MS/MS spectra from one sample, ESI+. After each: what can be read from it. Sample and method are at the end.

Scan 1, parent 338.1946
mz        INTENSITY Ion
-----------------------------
338.1975  100       C18H28NO5+ (precursor)
321.0398  4
320.1892  4
293.1866  3
293.0450  4
284.2021  3
276.1966  4         C17H26NO2+ (loss of CH2O3)
238.1449  12
238.1242  3
237.1229  17
220.1334  15        C13H18NO2+
218.0784  2
202.1229  3         C13H16NO+
174.1276  2         C12H16N+
164.2122  2
130.0859  3         C6H12NO2+
129.1024  3
124.0874  2
124.0394  9         C6H6NO2+
120.0807  2         C8H10N+
101.0600  9         C5H9O2+
91.0545   3         C7H7+
86.0968   9         C5H12N+
84.0809   18        C5H10N+
83.0496   2         C5H7O+
72.0812   3         C4H10N+
70.0654   8         C4H8N+
69.0702   2         C5H9+
55.0547   8         C4H7+
Best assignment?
Tentative composition C18H28NO5+. A better scan would help confirm this. Observed at 150 s.
Possible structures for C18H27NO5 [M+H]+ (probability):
Neosarranicine, CC=C(C)C(=O)OC1CCN2CCC(COC(=O)C(=CC)CO)C12 0.14
3,6-tigloyloxy-7-hydroxytropane, CC=C(C)C(=O)OC1CC2C(O)C(OC(=O)C(C)=CC)C(C1)N2C 0.06
other 0.80

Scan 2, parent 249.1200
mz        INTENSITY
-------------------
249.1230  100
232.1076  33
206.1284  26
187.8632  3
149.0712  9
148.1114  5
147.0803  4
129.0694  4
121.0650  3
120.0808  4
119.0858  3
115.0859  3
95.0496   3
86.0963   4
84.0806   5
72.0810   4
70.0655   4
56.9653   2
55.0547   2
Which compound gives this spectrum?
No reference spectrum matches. No confident formula. Low-mass fragments fit 148.1114 C10H14N+, 121.0650 C8H9O+, 120.0808 C8H10N+, 119.0858 C9H11+, 115.0859 C5H11N2O+, 95.0496 C6H7O+, 86.0963 C5H12N+, 84.0806 C5H10N+, 72.0810 C4H10N+, 70.0655 C4H8N+, 55.0547 C4H7+. Possible markers: 84.0806 (lysine or pipecolate immonium). Observed at 153 s.

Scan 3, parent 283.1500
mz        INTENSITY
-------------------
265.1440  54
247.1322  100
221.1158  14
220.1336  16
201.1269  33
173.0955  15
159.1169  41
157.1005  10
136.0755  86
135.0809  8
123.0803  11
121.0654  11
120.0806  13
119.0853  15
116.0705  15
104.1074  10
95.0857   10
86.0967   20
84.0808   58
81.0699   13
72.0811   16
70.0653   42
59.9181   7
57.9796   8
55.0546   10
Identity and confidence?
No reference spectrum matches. No confident formula. Low-mass fragments fit 159.1169 C12H15+, 157.1005 C12H13+, 119.0853 C9H11+, 116.0705 C5H10NO2+, 104.1074 C5H14NO+, 95.0857 C7H11+, 86.0967 C5H12N+, 84.0808 C5H10N+, 81.0699 C6H9+, 72.0811 C4H10N+, 70.0653 C4H8N+, 55.0546 C4H7+. Possible markers: 86.0967 (leucine or isoleucine immonium), 84.0808 (lysine or pipecolate immonium), 70.0653 (proline immonium). Observed at 154 s.

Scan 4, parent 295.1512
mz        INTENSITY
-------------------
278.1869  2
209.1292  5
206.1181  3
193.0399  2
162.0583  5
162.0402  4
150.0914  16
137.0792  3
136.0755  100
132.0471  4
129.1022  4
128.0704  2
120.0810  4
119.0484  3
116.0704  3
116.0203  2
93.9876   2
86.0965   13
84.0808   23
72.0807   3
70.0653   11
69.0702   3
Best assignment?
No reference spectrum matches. No confident formula. Low-mass fragments fit 150.0914 C9H12NO+, 136.0755 C8H10NO+, 86.0965 C5H12N+, 84.0808 C5H10N+, 70.0653 C4H8N+. Possible markers: 136.0755 (tyrosine immonium), 84.0808 (lysine or pipecolate immonium). Observed at 150 s.

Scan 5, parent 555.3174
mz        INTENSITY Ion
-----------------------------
555.3173  30        C30H43N4O6+ (precursor)
538.3062  3
537.3065  19        C30H41N4O5+ (loss of H2O)
438.2400  3
421.2101  8         C25H29N2O4+
225.0907  7         C15H13O2+
171.1487  10        C9H19N2O+
155.1176  17        C8H15N2O+
113.0708  3
101.0791  2
100.0755  100       C5H10NO+
99.0915   3
72.0446   4
Annotation?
Tentative composition C30H43N4O6+. A better scan would help confirm this. Observed at 148 s.

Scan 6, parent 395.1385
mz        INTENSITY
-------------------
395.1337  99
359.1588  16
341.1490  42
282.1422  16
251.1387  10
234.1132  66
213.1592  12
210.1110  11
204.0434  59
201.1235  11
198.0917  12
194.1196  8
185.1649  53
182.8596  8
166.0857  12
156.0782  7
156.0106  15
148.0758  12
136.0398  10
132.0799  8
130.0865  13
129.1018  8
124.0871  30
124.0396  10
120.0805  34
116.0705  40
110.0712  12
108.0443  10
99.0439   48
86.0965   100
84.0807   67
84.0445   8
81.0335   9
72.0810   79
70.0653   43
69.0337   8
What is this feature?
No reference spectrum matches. No confident formula. Low-mass fragments fit 130.0865 C6H12NO2+, 129.1018 C6H13N2O+, 124.0871 C6H10N3+, 124.0396 C6H6NO2+, 120.0805 C8H10N+, 116.0705 C5H10NO2+, 110.0712 C5H8N3+, 108.0443 C6H6NO+, 99.0439 C5H7O2+, 86.0965 C5H12N+, 84.0807 C5H10N+, 84.0445 C4H6NO+, 81.0335 C5H5O+, 72.0810 C4H10N+, 70.0653 C4H8N+, 69.0337 C4H5O+. Possible markers: 120.0805 (phenylalanine immonium), 86.0965 (leucine or isoleucine immonium), 84.0807 (lysine or pipecolate immonium). Observed at 148 s.

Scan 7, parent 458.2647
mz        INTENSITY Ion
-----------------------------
458.2638  52        C25H36N3O5+ (precursor)
442.2394  4
441.2379  40        C25H33N2O5+ (loss of NH3)
387.1907  18        C21H27N2O5+ (loss of C4H9N)
371.1678  9
370.1645  100       C21H24NO5+ (loss of C4H12N2)
352.1542  8
326.1741  7         C20H24NO3+
324.1587  16        C20H22NO3+
295.0961  13
267.1007  10        C17H15O3+
266.1173  4
129.1018  5         C6H13N2O+
112.1118  3
86.0965   7         C5H12N+
84.0809   6         C5H10N+
72.0809   70        C4H10N+
70.0654   3
Annotation?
Likely formula C25H35N3O5 ([M+H]+, ion C25H36N3O5+). A better scan would help confirm this. Observed at 147 s.

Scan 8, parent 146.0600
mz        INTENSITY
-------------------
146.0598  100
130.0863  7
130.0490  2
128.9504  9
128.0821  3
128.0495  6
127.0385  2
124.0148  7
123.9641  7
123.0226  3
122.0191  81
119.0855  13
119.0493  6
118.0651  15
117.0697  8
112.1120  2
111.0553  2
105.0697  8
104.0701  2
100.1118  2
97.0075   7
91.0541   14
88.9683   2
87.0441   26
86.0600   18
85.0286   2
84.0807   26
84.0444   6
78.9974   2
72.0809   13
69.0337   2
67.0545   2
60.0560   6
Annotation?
Ion formula C9H8NO+; adduct and structure open. Observed at 152 s.

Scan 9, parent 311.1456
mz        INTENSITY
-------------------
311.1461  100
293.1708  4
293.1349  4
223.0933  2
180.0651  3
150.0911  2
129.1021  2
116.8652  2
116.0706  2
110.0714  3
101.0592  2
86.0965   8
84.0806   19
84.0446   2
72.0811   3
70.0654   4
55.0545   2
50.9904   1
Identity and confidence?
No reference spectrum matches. Formula candidates: C12H19N6O4+, score 0.87; C11H23N2O8+, score 0.08. If right, neutral C12H18N6O4, [M+H]+. If C12H19N6O4+: assigned ions: 293.1349 C12H17N6O3+, 223.0933 C8H11N6O2+, 180.0651 C9H10NO3+, 150.0911 C9H12NO+, 129.1021 C6H13N2O+, 116.0706 C5H10NO2+, 110.0714 C5H8N3+, 101.0592 C5H9O2+, 86.0965 C5H12N+, 84.0806 C5H10N+, 84.0446 C4H6NO+, 72.0811 C4H10N+, 70.0654 C4H8N+, 55.0545 C4H7+. Precursor loses H2O to 293.1349. Observed at 151 s.

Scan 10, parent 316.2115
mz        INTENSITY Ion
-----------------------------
316.2111  45        C16H30NO5+ (precursor)
290.3118  5
259.1765  6
259.0839  5
258.1697  100       C13H24NO4+ (loss of C3H6O)
234.1483  59        C14H20NO2+ (loss of C2H10O3)
227.9360  5
204.8951  5
195.1127  6
158.1178  10        C8H16NO2+
130.0867  7         C6H12NO2+
129.1016  8
123.0803  12        C8H11O+
123.0437  8         C7H7O2+
120.0803  8         C8H10N+
116.0702  9         C5H10NO2+
100.0757  7         C5H10NO+
97.0220   5
95.0860   5         C7H11+
86.0964   32        C5H12N+
84.0807   30        C5H10N+
72.0810   11        C4H10N+
70.0653   43        C4H8N+
60.0447   5         C2H6NO+
Annotation?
Ion formula C16H30NO5+; adduct and structure open. A better scan would help confirm this. Observed at 153 s.

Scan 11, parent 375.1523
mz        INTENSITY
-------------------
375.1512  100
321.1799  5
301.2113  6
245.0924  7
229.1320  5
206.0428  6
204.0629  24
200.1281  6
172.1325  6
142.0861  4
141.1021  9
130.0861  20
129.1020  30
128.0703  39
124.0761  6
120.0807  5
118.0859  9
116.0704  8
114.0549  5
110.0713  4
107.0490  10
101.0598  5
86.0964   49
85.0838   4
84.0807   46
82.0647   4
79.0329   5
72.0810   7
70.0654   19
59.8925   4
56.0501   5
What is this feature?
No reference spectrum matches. Formula candidates: C17H24N2NaO6+, score 0.14. Low-mass fragments fit 142.0861 C7H12NO2+, 141.1021 C7H13N2O+, 130.0861 C6H12NO2+, 129.1020 C6H13N2O+, 128.0703 C6H10NO2+, 124.0761 C7H10NO+, 120.0807 C8H10N+, 118.0859 C5H12NO2+, 116.0704 C5H10NO2+, 114.0549 C5H8NO2+, 110.0713 C5H8N3+, 107.0490 C7H7O+, 101.0598 C5H9O2+, 86.0964 C5H12N+, 84.0807 C5H10N+, 82.0647 C5H8N+, 72.0810 C4H10N+, 70.0654 C4H8N+, 56.0501 C3H6N+. Possible markers: 86.0964 (leucine or isoleucine immonium), 84.0807 (lysine or pipecolate immonium), 70.0654 (proline immonium). Observed at 148 s.

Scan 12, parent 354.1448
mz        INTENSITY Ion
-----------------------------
354.1482  13        C19H20N3O4+ (precursor)
310.1551  20        C18H20N3O2+ (loss of CO2)
293.1256  20
292.1438  21        C18H18N3O+ (loss of CH2O3)
282.1321  3
281.1278  51        C17H17N2O2+ (loss of C2H3NO2)
275.1177  34        C18H15N2O+ (loss of CH5NO3)
267.1110  16
263.1180  4         C17H15N2O+ (loss of C2H5NO3)
249.1014  18        C16H13N2O+
241.1401  3
240.1409  10
239.1369  4
225.0869  47        C10H13N2O4+
207.0766  19        C10H11N2O3+
205.0977  3
188.0707  5         C11H10NO2+
181.0978  14        C9H13N2O2+
163.0865  33        C9H11N2O+
159.0914  20        C10H11N2+
154.0856  5         C8H12NO2+
152.0704  81        C8H10NO2+
150.0548  100       C8H8NO2+
140.0692  4
136.0761  10        C8H10NO+
134.0606  13        C8H8NO+
130.0864  3
130.0651  54        C9H8N+
129.1020  4         C6H13N2O+
120.0809  3
116.0714  4         C5H10NO2+
110.0713  4
86.0968   13        C5H12N+
84.0807   26        C5H10N+
72.0813   9         C4H10N+
70.0657   11        C4H8N+
Identity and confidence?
Likely formula C19H19N3O4 ([M+H]+, ion C19H20N3O4+). Observed at 152 s.
Possible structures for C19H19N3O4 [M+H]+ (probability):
Cc1ncc(CO)c(C2NC(C(=O)O)Cc3c2[nH]c2ccccc32)c1O 0.46
Cc1ncc(CO)c(C=NC(Cc2c[nH]c3ccccc23)C(=O)O)c1O 0.09
O=C(O)C1=CC(=CC=NC(Cc2c[nH]c3ccccc23)C(=O)O)CCN1 0.03
other 0.42

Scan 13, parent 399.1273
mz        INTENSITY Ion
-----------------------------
399.1263  100       C17H20N4NaO6+ (precursor)
383.7096  1
356.1224  2         C16H19N3NaO5+ (loss of HNCO)
323.0253  1
279.0849  6
205.0967  1         C11H13N2O2+
171.1119  2         C8H15N2O2+
166.0860  1         C9H12NO2+
157.0608  12        C6H9N2O3+
156.0767  1         C6H10N3O2+
130.0856  1         C6H12NO2+
129.1019  6         C6H13N2O+
116.0701  5         C5H10NO2+
114.1516  1
111.0552  4         C5H7N2O+
110.0711  4         C5H8N3+
86.0963   9         C5H12N+
84.9650   1
84.0808   8         C5H10N+
83.0488   1         C5H7O+
79.8762   1
72.0809   2         C4H10N+
70.0654   7         C4H8N+
Which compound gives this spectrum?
[M+Na]+ of C17H20N4O6; best candidate, uncertain: Riboflavin, Cc1cc2nc3c(=O)[nH]c(=O)nc-3n(CC(O)C(O)C(O)CO)c2cc1C. Observed at 150 s.
Possible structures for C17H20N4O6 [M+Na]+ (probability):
Riboflavin, Cc1cc2nc3c(=O)[nH]c(=O)nc-3n(CC(O)C(O)C(O)CO)c2cc1C 0.69
other 0.31

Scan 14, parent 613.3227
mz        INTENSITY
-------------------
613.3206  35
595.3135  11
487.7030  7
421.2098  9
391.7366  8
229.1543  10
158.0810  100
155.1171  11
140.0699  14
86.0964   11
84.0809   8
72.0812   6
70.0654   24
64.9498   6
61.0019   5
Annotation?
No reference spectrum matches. Formula candidates: C38H43F2N2O3+, score 0.76; C32H45N4O8+, score 0.22. If right, neutral C38H42F2N2O3, [M+H]+. If C38H43F2N2O3+: fragment formulas: 595.3135 C38H41F2N2O2+, 421.2098 C26H27F2N2O+, 229.1543 C11H21N2O3+, 158.0810 C7H12NO3+, 155.1171 C8H15N2O+, 140.0699 C7H10NO2+, 86.0964 C5H12N+, 84.0809 C5H10N+, 72.0812 C4H10N+, 70.0654 C4H8N+. Precursor loses H2O to 595.3135. Observed at 153 s.

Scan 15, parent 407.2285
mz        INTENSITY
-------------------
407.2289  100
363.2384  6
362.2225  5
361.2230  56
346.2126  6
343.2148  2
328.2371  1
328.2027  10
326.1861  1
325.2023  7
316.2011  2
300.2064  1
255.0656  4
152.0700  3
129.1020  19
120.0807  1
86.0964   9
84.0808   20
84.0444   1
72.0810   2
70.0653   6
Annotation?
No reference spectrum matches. Formula candidates: C20H31N4O5+, score 0.59. If right, neutral C20H30N4O5, [M+H]+. If C20H31N4O5+: main product ions: 363.2384 C19H31N4O3+, 361.2230 C19H29N4O3+, 346.2126 C19H28N3O3+, 328.2027 C19H26N3O2+, 325.2023 C19H25N4O+, 152.0700 C8H10NO2+, 129.1020 C6H13N2O+, 86.0964 C5H12N+, 84.0808 C5H10N+, 70.0653 C4H8N+. Precursor loses CO2 to 363.2384, CH2O2 to 361.2230. Observed at 150 s.

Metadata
Organism: Mus musculus
Acquired on: Q Exactive
Latitude and longitude as deposited: 42.06 N, 87.67 W
Time: post stress
Treatment: MV
Method: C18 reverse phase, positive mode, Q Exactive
Extract: methanol-water (1:1)
Material: stool
Strain: C57BL/6N
Sleep: sleep deprivation
Dataset: ONR Primary - Stool
